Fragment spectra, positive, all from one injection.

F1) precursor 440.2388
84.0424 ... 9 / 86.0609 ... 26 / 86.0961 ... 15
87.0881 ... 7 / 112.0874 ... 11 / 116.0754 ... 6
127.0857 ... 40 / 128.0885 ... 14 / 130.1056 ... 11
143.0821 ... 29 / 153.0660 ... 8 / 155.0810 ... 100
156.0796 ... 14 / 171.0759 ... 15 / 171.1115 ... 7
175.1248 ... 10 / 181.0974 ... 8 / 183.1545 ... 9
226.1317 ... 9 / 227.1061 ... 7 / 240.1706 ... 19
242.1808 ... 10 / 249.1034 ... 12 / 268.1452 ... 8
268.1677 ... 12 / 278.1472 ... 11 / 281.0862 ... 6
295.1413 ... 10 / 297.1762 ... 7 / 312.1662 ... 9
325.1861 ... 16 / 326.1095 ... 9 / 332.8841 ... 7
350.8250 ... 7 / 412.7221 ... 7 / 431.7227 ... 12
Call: Fragments with one fitting formula: 86.0961 C5H12N+, 86.0609 C4H8NO+. Formula candidates: C21H34N3O7+ 0.11. Observed at 1.6 min.

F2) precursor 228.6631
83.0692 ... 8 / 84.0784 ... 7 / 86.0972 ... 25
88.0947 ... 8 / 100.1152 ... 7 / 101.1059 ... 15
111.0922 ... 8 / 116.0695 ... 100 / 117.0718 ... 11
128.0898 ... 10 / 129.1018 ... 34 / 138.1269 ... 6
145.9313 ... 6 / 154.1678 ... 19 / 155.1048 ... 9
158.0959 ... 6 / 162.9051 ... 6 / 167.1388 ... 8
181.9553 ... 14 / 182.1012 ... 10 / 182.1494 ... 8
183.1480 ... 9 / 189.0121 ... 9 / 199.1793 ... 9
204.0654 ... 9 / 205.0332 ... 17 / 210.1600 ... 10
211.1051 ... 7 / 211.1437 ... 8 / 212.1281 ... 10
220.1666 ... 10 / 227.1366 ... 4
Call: Not annotated. Observed at 1.6 min.

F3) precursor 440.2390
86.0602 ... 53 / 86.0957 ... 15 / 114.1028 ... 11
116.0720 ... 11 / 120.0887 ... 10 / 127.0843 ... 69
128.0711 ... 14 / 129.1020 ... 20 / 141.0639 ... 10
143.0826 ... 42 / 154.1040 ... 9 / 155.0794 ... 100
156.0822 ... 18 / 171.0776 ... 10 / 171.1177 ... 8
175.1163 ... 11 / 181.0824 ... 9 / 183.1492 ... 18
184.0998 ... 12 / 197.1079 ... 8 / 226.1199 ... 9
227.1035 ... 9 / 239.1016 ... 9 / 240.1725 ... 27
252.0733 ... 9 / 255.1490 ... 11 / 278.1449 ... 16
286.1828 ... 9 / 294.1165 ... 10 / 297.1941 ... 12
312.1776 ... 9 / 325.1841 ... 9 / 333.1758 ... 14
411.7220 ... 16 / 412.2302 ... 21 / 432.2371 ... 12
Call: Fragments with one fitting formula: 128.0711 C6H10NO2+, 86.0957 C5H12N+, 86.0602 C4H8NO+. Observed at 1.6 min.

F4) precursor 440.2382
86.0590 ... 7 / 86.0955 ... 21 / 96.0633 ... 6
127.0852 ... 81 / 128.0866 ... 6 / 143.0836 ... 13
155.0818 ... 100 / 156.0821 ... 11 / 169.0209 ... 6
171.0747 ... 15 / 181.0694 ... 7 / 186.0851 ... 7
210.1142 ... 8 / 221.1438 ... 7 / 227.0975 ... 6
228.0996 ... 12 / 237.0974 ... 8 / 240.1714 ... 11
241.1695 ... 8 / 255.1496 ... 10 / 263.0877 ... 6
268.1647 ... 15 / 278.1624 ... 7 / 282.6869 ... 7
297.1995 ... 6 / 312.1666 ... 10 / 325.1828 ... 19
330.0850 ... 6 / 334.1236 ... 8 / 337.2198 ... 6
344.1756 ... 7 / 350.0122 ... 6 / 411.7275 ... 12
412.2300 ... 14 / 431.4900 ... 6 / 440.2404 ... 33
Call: Fragments with one fitting formula: 86.0955 C5H12N+, 86.0590 C4H8NO+. Observed at 1.6 min.

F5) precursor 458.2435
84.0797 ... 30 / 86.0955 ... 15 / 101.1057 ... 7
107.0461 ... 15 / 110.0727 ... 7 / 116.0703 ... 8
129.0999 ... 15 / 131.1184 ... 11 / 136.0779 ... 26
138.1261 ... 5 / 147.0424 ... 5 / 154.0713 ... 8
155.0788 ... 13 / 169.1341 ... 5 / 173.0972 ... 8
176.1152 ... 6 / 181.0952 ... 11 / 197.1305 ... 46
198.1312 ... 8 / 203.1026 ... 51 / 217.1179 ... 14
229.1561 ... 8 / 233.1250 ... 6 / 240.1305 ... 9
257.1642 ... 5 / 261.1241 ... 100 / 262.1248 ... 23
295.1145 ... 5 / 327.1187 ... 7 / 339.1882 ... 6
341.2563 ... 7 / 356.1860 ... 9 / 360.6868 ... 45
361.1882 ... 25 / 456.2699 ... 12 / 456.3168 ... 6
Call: Fragments with one fitting formula: 169.1341 C9H17N2O+, 131.1184 C6H15N2O+, 116.0703 C5H10NO2+, 86.0955 C5H12N+, 84.0797 C5H10N+. Observed at 1.6 min.

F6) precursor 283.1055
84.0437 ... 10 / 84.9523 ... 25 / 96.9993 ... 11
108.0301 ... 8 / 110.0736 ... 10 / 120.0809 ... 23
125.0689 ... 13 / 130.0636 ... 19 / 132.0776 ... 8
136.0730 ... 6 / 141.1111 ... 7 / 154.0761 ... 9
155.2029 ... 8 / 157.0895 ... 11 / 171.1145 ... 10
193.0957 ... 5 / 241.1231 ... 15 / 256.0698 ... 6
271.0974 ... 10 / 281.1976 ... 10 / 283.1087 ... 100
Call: Fragments with one fitting formula: 120.0809 C8H10N+, 84.0437 C4H6NO+. Observed at 1.5 min.

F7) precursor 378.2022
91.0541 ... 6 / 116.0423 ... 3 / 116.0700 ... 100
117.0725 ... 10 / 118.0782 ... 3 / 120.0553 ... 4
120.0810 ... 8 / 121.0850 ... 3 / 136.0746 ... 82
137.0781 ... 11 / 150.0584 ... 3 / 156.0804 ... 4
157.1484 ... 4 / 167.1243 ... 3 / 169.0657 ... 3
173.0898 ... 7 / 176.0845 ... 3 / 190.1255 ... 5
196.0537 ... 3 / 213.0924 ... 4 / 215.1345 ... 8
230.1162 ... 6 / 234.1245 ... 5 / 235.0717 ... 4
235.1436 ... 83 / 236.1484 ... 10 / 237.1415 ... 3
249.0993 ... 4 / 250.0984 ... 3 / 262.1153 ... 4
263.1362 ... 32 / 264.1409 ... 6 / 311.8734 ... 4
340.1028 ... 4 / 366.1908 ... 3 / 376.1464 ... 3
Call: Tentatively Tyr-Val-Pro, CC(C)C(NC(=O)C(N)Cc1ccc(O)cc1)C(=O)N1CCCC1C(=O)O or a related isomer (C19H27N3O5, [M+H]+). Class: Carboxylic acids and derivatives. Observed at 1.6 min.
Chance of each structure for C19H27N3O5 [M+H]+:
  Tyr-Val-Pro, CC(C)C(NC(=O)C(N)Cc1ccc(O)cc1)C(=O)N1CCCC1C(=O)O, p=0.68
  Val-Tyr-Pro, CC(C)C(N)C(=O)NC(Cc1ccc(O)cc1)C(=O)N1CCCC1C(=O)O, p=0.12
  not listed, p=0.20
Assigned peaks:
  91.0541 = C7H7+
  116.0700 = C5H10NO2+
  120.0810 = C8H10N+
  136.0746 = C8H10NO+
  156.0804 = C11H10N+
  230.1162 = C14H16NO2+
  235.0717 = C11H11N2O4+
  235.1436 = C13H19N2O2+
  263.1362 = C14H19N2O3+

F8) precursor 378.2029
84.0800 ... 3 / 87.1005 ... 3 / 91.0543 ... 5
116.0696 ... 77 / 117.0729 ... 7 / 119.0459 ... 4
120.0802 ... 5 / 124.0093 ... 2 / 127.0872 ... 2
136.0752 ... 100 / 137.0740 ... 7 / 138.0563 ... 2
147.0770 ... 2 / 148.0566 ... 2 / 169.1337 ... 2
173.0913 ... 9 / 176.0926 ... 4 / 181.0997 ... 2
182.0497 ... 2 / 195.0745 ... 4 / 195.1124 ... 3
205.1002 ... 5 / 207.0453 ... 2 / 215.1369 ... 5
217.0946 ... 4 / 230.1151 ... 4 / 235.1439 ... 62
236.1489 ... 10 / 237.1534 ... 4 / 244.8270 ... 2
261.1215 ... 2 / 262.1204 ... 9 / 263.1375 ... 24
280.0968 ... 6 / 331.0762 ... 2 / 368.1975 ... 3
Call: Tentatively Tyr-Val-Pro, CC(C)C(NC(=O)C(N)Cc1ccc(O)cc1)C(=O)N1CCCC1C(=O)O or a related isomer (C19H27N3O5, [M+H]+). Class: Carboxylic acids and derivatives. Observed at 1.5 min.
Chance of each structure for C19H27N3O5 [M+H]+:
  Val-Tyr-Pro, CC(C)C(N)C(=O)NC(Cc1ccc(O)cc1)C(=O)N1CCCC1C(=O)O, p=0.27
  Tyr-Val-Pro, CC(C)C(NC(=O)C(N)Cc1ccc(O)cc1)C(=O)N1CCCC1C(=O)O, p=0.20
  not listed, p=0.53
Assigned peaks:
  91.0543 = C7H7+
  116.0696 = C5H10NO2+
  120.0802 = C8H10N+
  136.0752 = C8H10NO+
  173.0913 = C7H13N2O3+
  205.1002 = C16H13+
  215.1369 = C10H19N2O3+
  235.1439 = C13H19N2O2+
  262.1204 = C18H16NO+
  263.1375 = C14H19N2O3+

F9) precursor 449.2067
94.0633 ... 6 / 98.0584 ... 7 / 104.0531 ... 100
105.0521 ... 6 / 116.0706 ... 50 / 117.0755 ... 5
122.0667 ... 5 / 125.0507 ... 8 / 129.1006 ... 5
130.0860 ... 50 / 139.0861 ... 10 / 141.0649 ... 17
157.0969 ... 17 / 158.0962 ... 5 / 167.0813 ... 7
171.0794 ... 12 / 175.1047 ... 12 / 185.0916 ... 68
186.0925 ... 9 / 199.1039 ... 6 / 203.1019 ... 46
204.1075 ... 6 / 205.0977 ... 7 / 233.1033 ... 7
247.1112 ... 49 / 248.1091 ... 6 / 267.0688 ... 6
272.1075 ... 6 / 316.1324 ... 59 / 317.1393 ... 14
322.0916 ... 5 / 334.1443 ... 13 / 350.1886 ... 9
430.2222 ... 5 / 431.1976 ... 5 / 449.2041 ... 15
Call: Likely CSCCC(NC(=O)C(NC(=O)C(N)C(C)O)C(C)O)C(=O)N1CCCC1C(=O)O or a close isomer (C18H32N4O7S, [M+H]+). Class: Carboxylic acids and derivatives. Observed at 1.6 min.
Chance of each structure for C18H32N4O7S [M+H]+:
  CSCCC(NC(=O)C(NC(=O)C(N)C(C)O)C(C)O)C(=O)N1CCCC1C(=O)O, p=0.76
  not listed, p=0.24
Assigned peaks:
  104.0531 = C4H10NS+
  116.0706 = C5H10NO2+
  129.1006 = C6H13N2O+
  130.0860 = C6H12NO2+
  139.0861 = C7H11N2O+
  141.0649 = C6H9N2O2+
  157.0969 = C7H13N2O2+
  158.0962 = C11H12N+
  167.0813 = C8H11N2O2+
  171.0794 = C12H11O+
  185.0916 = C8H13N2O3+
  199.1039 = C4H15N4O5+
  203.1019 = C8H15N2O4+
  205.0977 = C11H13N2O2+
  233.1033 = C11H13N4O2+
  247.1112 = C10H19N2O3S+
  316.1324 = C13H22N3O4S+
  350.1886 = C14H28N3O7+ (loss of C4H5NS)
  431.1976 = C18H31N4O6S+ (loss of H2O)
  449.2041 = C18H33N4O7S+ precursor

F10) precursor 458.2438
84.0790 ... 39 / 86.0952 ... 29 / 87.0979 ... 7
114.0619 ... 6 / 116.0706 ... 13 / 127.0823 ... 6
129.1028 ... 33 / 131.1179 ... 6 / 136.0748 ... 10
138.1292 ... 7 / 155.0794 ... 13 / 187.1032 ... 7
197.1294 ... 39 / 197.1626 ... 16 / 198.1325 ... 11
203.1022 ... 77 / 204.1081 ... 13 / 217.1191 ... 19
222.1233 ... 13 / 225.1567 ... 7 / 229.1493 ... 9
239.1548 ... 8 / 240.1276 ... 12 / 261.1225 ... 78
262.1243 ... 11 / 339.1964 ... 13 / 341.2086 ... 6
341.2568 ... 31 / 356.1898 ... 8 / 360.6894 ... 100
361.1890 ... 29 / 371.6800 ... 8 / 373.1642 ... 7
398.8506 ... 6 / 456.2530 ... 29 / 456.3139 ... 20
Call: Fragments with one fitting formula: 129.1028 C6H13N2O+, 116.0706 C5H10NO2+, 86.0952 C5H12N+. Observed at 1.6 min.

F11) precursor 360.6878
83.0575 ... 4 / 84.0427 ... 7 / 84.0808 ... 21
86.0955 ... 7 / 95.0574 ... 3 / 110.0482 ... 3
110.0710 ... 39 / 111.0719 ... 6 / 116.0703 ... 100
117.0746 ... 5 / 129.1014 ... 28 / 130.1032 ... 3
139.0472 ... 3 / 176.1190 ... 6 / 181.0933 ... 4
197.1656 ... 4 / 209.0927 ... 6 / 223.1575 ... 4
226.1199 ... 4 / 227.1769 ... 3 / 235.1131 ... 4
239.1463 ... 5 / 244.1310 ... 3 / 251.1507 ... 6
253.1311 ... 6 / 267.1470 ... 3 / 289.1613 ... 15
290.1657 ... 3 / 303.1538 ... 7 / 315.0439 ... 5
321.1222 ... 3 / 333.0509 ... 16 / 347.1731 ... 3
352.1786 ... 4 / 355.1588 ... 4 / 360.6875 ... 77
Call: Fragments with one fitting formula: 116.0703 C5H10NO2+, 86.0955 C5H12N+, 84.0808 C5H10N+. Observed at 1.5 min.

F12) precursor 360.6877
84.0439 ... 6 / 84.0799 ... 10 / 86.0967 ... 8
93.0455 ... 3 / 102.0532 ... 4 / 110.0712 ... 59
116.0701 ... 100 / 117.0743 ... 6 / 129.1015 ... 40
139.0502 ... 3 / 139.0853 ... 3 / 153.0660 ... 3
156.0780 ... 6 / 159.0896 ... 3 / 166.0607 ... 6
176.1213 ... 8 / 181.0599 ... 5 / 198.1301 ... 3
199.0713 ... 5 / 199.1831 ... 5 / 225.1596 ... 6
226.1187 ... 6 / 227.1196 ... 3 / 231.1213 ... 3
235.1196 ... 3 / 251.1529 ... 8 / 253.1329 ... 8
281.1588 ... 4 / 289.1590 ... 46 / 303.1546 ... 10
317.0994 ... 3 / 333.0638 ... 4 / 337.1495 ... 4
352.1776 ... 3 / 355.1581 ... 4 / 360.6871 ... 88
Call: Fragments with one fitting formula: 116.0701 C5H10NO2+, 86.0967 C5H12N+, 84.0799 C5H10N+, 84.0439 C4H6NO+. Observed at 1.6 min.

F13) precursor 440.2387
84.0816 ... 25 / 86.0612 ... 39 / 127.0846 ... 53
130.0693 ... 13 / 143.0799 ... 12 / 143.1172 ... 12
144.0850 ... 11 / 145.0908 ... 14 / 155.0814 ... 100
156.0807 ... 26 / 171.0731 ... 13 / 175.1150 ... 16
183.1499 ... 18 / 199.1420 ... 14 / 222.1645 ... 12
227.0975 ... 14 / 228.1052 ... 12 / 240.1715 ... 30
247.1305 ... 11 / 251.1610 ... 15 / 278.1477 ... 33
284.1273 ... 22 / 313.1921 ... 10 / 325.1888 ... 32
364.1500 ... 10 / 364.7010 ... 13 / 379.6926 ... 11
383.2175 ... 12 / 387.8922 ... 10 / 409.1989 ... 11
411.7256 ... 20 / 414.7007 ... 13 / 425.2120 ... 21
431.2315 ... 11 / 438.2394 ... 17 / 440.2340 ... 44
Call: Fragments with one fitting formula: 156.0807 C11H10N+, 84.0816 C5H10N+. Observed at 1.6 min.

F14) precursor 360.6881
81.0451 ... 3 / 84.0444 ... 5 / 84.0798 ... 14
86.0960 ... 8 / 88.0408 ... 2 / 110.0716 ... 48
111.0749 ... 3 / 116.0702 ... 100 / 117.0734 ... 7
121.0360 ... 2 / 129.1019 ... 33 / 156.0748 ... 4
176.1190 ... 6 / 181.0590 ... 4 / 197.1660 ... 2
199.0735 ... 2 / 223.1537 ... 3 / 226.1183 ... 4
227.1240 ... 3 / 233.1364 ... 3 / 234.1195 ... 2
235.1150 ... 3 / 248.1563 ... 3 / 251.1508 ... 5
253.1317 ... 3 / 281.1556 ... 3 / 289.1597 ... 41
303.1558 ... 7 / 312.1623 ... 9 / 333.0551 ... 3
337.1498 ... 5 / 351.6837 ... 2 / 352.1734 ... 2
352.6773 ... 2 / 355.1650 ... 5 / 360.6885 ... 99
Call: Fragments with one fitting formula: 116.0702 C5H10NO2+, 86.0960 C5H12N+, 84.0798 C5H10N+. Observed at 1.6 min.

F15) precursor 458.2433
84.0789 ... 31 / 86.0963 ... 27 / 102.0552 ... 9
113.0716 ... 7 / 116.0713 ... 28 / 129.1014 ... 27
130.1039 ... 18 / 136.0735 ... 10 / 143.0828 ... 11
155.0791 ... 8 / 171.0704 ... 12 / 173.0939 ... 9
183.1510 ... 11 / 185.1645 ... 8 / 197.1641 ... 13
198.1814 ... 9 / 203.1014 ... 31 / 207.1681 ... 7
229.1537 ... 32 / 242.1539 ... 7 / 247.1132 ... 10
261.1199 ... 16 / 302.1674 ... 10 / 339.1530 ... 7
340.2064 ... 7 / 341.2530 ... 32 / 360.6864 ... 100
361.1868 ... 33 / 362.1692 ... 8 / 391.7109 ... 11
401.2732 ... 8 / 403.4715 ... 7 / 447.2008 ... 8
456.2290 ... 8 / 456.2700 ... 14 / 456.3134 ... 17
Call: Fragments with one fitting formula: 116.0713 C5H10NO2+, 113.0716 C5H9N2O+, 102.0552 C4H8NO2+, 86.0963 C5H12N+. Observed at 1.6 min.

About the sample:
Study organism: Homo sapiens
MS platform: maXis
Preparation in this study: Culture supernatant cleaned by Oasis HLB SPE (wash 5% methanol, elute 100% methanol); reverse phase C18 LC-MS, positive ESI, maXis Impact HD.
Setting: aerobic
Method: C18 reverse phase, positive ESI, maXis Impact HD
Extract: SPE, 100% methanol elution
Material: culture supernatant
Medium: brain heart infusion broth
Dataset: HMP cultures full set
Keywords: bacteria, cultures, gut
